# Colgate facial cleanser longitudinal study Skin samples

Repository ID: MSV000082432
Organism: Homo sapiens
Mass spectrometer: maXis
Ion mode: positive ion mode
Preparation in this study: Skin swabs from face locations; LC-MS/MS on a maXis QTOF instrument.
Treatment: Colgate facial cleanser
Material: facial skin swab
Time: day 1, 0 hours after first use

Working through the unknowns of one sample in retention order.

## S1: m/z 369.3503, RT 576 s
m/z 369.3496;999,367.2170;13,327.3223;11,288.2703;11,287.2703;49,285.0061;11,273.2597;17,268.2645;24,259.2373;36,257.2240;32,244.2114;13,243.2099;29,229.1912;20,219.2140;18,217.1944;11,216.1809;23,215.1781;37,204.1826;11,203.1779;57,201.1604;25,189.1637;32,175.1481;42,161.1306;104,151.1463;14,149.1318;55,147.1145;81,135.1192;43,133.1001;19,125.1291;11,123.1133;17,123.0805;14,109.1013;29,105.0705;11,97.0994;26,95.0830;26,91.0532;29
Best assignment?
Ion formula C27H45+; adduct and structure open.

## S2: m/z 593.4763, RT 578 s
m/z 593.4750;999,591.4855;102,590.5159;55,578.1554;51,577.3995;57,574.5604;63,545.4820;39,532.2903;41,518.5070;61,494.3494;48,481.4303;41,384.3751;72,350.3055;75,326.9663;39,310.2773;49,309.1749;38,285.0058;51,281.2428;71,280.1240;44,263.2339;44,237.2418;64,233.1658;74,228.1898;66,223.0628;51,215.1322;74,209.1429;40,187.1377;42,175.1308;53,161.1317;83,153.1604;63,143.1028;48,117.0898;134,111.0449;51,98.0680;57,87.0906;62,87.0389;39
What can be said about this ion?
By mass alone: 111.0449 C6H7O2+, 87.0906 C4H11N2+.

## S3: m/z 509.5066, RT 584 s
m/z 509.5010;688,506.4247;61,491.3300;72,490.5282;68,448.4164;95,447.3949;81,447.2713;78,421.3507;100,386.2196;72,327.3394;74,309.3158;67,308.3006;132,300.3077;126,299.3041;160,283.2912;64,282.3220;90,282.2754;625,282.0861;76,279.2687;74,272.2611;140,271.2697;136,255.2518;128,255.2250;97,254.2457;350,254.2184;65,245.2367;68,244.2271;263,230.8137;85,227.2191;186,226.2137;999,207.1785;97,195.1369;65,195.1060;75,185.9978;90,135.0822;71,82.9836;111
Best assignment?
Best ion formula, uncertain: C32H65N2O2+. This scan alone may not settle the call. Some main peaks are unassigned, so the spectrum may be mixed.

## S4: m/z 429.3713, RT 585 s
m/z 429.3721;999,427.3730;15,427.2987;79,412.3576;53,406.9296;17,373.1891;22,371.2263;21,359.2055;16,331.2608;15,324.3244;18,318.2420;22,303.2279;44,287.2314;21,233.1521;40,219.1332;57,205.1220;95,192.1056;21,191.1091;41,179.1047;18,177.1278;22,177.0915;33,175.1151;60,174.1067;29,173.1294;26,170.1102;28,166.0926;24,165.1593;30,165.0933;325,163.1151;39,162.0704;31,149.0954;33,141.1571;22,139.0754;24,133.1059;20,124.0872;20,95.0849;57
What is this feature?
Ion formula C29H49O2+; adduct and structure open.

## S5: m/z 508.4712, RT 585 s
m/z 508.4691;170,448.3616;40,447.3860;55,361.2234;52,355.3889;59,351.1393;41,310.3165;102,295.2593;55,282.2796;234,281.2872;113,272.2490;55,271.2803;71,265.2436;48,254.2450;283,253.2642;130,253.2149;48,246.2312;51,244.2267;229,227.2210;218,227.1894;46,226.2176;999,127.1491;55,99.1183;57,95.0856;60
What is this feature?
Probably Cer 32:2;O2, C32H61NO3, as [M+H]+. Estimated probability 0.74.
Assigned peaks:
  508.4691: precursor
  282.2796: C18H36NO+
  253.2149: C16H29O2+
  244.2267: C14H30NO2+
  226.2176: C14H28NO+
  127.1491: C9H19+
  95.0856: C7H11+

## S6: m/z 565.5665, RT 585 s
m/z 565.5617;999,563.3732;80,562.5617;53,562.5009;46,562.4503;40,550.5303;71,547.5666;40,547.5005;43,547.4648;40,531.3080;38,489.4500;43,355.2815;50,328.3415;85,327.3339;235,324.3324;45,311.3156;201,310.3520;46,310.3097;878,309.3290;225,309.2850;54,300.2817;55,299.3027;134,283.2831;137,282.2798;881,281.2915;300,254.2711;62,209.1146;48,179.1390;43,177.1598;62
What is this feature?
Likely N-[2-(hexadecanoylamino)ethyl]octadecanamide, CCCCCCCCCCCCCCCCCC(=O)NCCNC(=O)CCCCCCCCCCCCCCC or a close isomer (C36H72N2O2, [M+H]+). Estimated probability 0.71.
Candidates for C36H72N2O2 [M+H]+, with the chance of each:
  N-[2-(hexadecanoylamino)ethyl]octadecanamide, CCCCCCCCCCCCCCCCCC(=O)NCCNC(=O)CCCCCCCCCCCCCCC (0.71)
  other (0.29)
Assigned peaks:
  565.5617: precursor
  327.3339: C20H43N2O+
  310.3097: C20H40NO+
  299.3027: C18H39N2O+
  282.2798: C18H36NO+
  177.1598: C8H21N2O2+

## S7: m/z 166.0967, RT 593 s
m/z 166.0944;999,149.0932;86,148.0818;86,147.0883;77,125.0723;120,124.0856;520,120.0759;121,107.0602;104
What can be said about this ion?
Candidate ion formulas, none certain: C8H12N3O+, score 0.18. Precursor loses C2H2O to 124.0856.

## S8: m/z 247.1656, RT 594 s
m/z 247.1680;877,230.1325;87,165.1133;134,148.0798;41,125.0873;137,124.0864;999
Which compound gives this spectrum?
Ion formula C12H19N6+; adduct and structure open. This scan alone may not settle the call. Estimated probability 0.96.
Assigned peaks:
  247.1680: precursor
  165.1133: C8H13N4+ (C4H6N2 lost)
  124.0864: C6H10N3+

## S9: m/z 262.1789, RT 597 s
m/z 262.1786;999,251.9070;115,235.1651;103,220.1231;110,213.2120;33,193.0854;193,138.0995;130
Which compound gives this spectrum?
Best ion formula, uncertain: C16H24NO2+. This scan alone may not settle the call.

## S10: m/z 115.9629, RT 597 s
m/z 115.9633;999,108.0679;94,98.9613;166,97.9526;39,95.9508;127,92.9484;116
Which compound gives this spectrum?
Reads as inorganic or metal-containing ion. Estimated probability 0.80.

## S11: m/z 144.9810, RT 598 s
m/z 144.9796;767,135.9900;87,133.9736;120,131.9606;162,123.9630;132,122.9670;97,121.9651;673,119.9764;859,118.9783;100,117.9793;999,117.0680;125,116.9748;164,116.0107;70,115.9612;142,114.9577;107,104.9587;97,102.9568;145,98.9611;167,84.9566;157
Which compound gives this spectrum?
Reads as inorganic or metal-containing ion. Estimated probability 0.80.

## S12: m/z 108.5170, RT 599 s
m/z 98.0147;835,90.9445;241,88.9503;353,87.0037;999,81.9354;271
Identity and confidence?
Reads as inorganic or metal-containing ion. This scan alone may not settle the call. Estimated probability 0.75.

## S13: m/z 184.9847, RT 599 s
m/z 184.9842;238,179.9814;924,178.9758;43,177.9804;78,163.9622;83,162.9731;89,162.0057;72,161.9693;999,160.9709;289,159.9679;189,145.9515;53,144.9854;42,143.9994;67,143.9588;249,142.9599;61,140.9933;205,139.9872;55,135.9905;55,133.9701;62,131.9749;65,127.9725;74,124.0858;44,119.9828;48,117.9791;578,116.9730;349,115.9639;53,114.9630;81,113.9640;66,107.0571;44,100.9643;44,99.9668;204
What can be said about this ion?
Reads as inorganic or metal-containing ion. Estimated probability 0.80.

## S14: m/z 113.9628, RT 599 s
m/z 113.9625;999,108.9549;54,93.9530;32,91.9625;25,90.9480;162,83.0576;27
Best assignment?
Reads as inorganic or metal-containing ion. Estimated probability 0.80.

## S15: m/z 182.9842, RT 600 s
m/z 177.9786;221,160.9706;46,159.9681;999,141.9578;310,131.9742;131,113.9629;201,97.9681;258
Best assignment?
Reads as inorganic or metal-containing ion. Estimated probability 0.80.

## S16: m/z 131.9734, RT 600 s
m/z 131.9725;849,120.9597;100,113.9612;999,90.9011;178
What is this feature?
Reads as inorganic or metal-containing ion. Estimated probability 0.80.

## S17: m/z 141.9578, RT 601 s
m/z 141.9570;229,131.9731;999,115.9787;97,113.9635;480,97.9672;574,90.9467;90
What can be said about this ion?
Reads as inorganic or metal-containing ion. Estimated probability 0.80.
